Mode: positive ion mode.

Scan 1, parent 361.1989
mid (5-20%): 287.155, 218.790, 155.107 [C9H15O2+], 149.097 [C10H13O+], 125.096 [C8H13O+], 121.101 [C9H13+], 121.064 [C8H9O+], 109.101 [C8H13+], 107.085 [C8H11+], 97.064 [C6H9O+], 95.085 [C7H11+], 81.070 [C6H9+], 71.049 [C4H7O+], 69.070 [C5H9+]
high (>20%): 361.198 [C19H30NaO5+ precursor], 127.112 [C8H15O+]
-> Ion formula probably C19H30NaO5+. A better scan would help confirm this. (p = 0.83). Eluted at 276 s.
Candidates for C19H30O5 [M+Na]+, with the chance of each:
- idebenone, COC1=C(OC)C(=O)C(CCCCCCCCCCO)=C(C)C1=O 0.16
- C=C(C(CC1OC1(C)C)OC(C)=O)C1CC(C)CCC1OC(C)=O 0.05
- C=C(C(CC1OC1(C)C)OC(C)=O)C1CCC(C)CC1OC(C)=O 0.05
- something else 0.74

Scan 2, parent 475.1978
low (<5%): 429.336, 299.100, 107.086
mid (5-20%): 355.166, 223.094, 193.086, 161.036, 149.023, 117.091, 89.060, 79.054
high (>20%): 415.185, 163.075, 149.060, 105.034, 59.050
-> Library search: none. Formula: undetermined. Fragments with one fitting formula: 117.091 C6H13O2+, 89.060 C4H9O2+, 79.054 C6H7+, 59.050 C3H7O+. Eluted at 277 s.

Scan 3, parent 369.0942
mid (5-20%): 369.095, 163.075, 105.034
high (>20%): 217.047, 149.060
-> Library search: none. Formula candidates: C18H18NaO7+, score 0.73. The first would be C18H18O7 as [M+Na]+. If C18H18NaO7+: fragment formulas: 217.047 C10H10NaO4+, 163.075 C10H11O2+, 149.060 C9H9O2+, 105.034 C7H5O+. Eluted at 278 s.

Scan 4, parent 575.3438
low (<5%): 199.133, 109.101, 93.070, 69.034 [C4H5O+]
mid (5-20%): 557.332 [C29H49O10+ (H2O lost)], 539.322 [C29H47O9+ (2 H2O lost)], 415.232 [C21H35O8+], 397.221 [C21H33O7+], 245.138 [C12H21O5+], 171.101 [C9H15O3+], 153.091 [C9H13O2+], 143.107 [C8H15O2+], 135.080 [C9H11O+], 107.085 [C8H11+], 83.086 [C6H11+], 81.070 [C6H9+], 79.054 [C6H7+], 67.055 [C5H7+], 55.055 [C4H7+]
high (>20%): 387.238 [C20H35O7+], 369.227 [C20H33O6+], 227.128 [C12H19O4+], 189.112 [C9H17O4+], 125.096 [C8H13O+], 97.101 [C7H13+]
-> Ion formula probably C29H51O11+. Eluted at 278 s.

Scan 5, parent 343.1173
low (<5%): 121.101
mid (5-20%): 177.055 [C10H9O3+], 105.034 [C7H5O+], 95.086 [C7H11+], 95.016
high (>20%): 240.232, 149.060 [C9H9O2+], 133.028 [C8H5O2+]
-> Ion C19H19O6+, likely [M+H]+ of C19H18O6; structure open. Likely class: Benzene and substituted derivatives. (p = 0.82). Eluted at 279 s.
Candidates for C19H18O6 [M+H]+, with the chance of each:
- 2-[2-(2-oxo-2-phenylacetyl)oxyethoxy]ethyl benzoate, O=C(OCCOCCOC(=O)c1ccccc1)C(=O)c1ccccc1 0.30
- O=Cc1ccccc1C(=O)OCCOCCOC(=O)c1ccccc1 (in silico) 0.03
- something else 0.67

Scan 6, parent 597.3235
low (<5%): 387.240, 335.046, 253.309, 249.110 [C12H18NaO4+], 171.102 [C9H15O3+], 160.828, 154.866, 151.110, 143.106 [C8H15O2+], 135.080 [C9H11O+], 81.070 [C6H9+], 79.054 [C6H7+], 67.055 [C5H7+], 56.077
mid (5-20%): 437.214 [C21H34NaO8+], 189.112 [C9H17O4+], 183.099 [C8H16NaO3+], 107.085 [C8H11+], 97.101 [C7H13+], 83.085 [C6H11+], 55.055 [C4H7+]
high (>20%): 597.323 [C29H50NaO11+ precursor], 409.220 [C20H34NaO7+], 227.128 [C12H19O4+], 211.094 [C9H16NaO4+], 125.096 [C8H13O+]
-> Ion formula probably C29H50NaO11+. Eluted at 279 s.

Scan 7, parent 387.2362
low (<5%): 369.229, 341.226, 208.964, 171.063, 133.102 [C10H13+], 111.081, 86.892, 83.049
mid (5-20%): 359.142, 323.121, 245.139 [C12H21O5+], 227.127 [C12H19O4+], 199.133 [C11H19O3+], 171.102 [C9H15O3+], 153.091 [C9H13O2+], 143.107 [C8H15O2+], 136.922, 135.080 [C9H11O+], 93.070 [C7H9+], 81.070 [C6H9+], 79.054 [C6H7+], 69.070 [C5H9+], 69.034 [C4H5O+], 67.054 [C5H7+], 56.965
high (>20%): 387.239 [C20H35O7+ precursor], 341.131, 190.953, 189.112 [C9H17O4+], 172.943, 154.932, 125.096 [C8H13O+], 107.085 [C8H11+], 97.101 [C7H13+], 83.086 [C6H11+], 55.055 [C4H7+]
-> Ion formula probably C20H35O7+. A better scan would help confirm this. (p = 0.87). Eluted at 279 s.

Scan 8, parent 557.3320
low (<5%): 277.180 [C17H25O3+], 109.101, 95.085, 89.060, 85.065, 55.018
mid (5-20%): 557.333 [C29H49O10+ precursor], 539.319, 397.220, 295.191 [C17H27O4+], 171.102 [C9H15O3+], 143.107 [C8H15O2+], 135.080 [C9H11O+], 93.070 [C7H9+], 81.070 [C6H9+], 79.054 [C6H7+], 69.070 [C5H9+], 69.034 [C4H5O+], 67.055 [C5H7+], 55.055 [C4H7+]
high (>20%): 369.227 [C20H33O6+], 227.128 [C12H19O4+], 189.112 [C9H17O4+], 153.091 [C9H13O2+], 125.096 [C8H13O+], 107.085 [C8H11+], 97.101 [C7H13+], 83.086 [C6H11+]
-> Ion formula probably C29H49O10+. A better scan would help confirm this. (p = 0.89). Eluted at 279 s.

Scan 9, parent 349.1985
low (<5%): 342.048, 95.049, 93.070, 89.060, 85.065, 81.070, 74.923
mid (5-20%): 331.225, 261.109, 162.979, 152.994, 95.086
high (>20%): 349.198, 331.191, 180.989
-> Ion C18H30NaO5+, likely [M+Na]+ of C18H30O5; structure open. Eluted at 280 s.

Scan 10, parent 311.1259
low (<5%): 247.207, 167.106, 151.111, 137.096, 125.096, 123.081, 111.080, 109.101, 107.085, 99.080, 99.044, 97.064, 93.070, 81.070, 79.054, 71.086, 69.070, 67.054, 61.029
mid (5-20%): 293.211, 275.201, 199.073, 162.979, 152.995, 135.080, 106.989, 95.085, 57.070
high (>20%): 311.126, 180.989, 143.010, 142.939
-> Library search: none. Formula: undetermined. Fragments with one fitting formula: 135.080 C9H11O+, 95.085 C7H11+, 57.070 C4H9+. Eluted at 281 s.

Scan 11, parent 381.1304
low (<5%): 363.215, 349.195, 345.205, 317.208, 299.200, 277.796, 201.042, 195.003, 193.121, 153.090 [C9H13O2+], 121.101 [C9H13+], 119.085 [C9H11+], 110.000, 109.101 [C8H13+], 93.070 [C7H9+], 81.070 [C6H9+], 80.016
high (>20%): 381.130 [C20H22NaO6+ precursor], 259.094 [C13H16NaO4+]
-> Ion formula probably C20H22NaO6+. (p = 0.80). Eluted at 281 s.

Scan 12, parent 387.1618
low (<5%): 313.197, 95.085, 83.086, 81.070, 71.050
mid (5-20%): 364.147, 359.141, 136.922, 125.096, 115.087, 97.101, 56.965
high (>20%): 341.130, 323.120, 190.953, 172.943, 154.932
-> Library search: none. Formula: undetermined. Fragments with one fitting formula: 125.096 C8H13O+, 115.087 C5H11N2O+, 97.101 C7H13+. Eluted at 282 s.

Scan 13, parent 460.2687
low (<5%): 415.212, 231.252, 107.086, 69.034
mid (5-20%): 230.248
high (>20%): 135.080, 119.085
-> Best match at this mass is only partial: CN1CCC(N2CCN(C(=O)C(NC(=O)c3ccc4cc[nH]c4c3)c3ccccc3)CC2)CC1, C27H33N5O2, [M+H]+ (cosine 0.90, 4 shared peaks). Formula candidates: C26H38NO6+, score 0.86. If C26H38NO6+: fragment formulas: 230.248 C14H32NO+, 135.080 C9H11O+, 119.085 C9H11+, 107.086 C8H11+, 69.034 C4H5O+. Eluted at 282 s.

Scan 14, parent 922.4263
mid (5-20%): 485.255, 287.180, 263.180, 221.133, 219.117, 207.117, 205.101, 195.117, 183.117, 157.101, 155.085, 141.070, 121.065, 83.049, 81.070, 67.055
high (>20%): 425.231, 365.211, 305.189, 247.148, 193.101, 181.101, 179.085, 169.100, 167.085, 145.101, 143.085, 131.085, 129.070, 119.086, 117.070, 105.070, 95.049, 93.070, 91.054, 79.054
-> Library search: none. Formula: undetermined. Fragments with one fitting formula: 157.101 C12H13+, 155.085 C12H11+, 145.101 C11H13+, 143.085 C11H11+, 141.070 C11H9+, 131.085 C10H11+, 129.070 C10H9+, 121.065 C8H9O+, 119.086 C9H11+, 117.070 C9H9+, 105.070 C8H9+, 95.049 C6H7O+, 93.070 C7H9+, 91.054 C7H7+, 83.049 C5H7O+, 81.070 C6H9+, 79.054 C6H7+, 67.055 C5H7+. Eluted at 283 s.

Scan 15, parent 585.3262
low (<5%): 420.352, 206.960, 143.107 [C8H15O2+], 111.081 [C7H11O+], 95.085 [C7H11+], 89.059 [C4H9O2+], 83.049, 69.070 [C5H9+], 69.034
mid (5-20%): 585.324 [C30H49O11+ precursor], 379.210, 245.138 [C12H21O5+], 171.101 [C9H15O3+], 135.080 [C9H11O+], 109.101 [C8H13+], 93.070 [C7H9+], 81.070 [C6H9+], 79.054 [C6H7+], 67.055 [C5H7+], 55.055 [C4H7+]
high (>20%): 397.222 [C21H33O7+], 227.128 [C12H19O4+], 189.112 [C9H17O4+], 153.091 [C9H13O2+], 125.096 [C8H13O+], 107.085 [C8H11+], 97.101 [C7H13+], 83.086 [C6H11+]
-> Ion formula probably C30H49O11+. Eluted at 283 s.

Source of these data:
Species: Homo sapiens
Instrument: Q Exactive
Run details: time: day 12; clinical group: Staphylococcus aureus device infection; material: nasal cavity swab; method: C18 reverse phase, positive ESI, Q Exactive; extract: ethanol-water (1:1); treatment: bacteriophage therapy with antibiotics
Study: Bacteriophage
Repository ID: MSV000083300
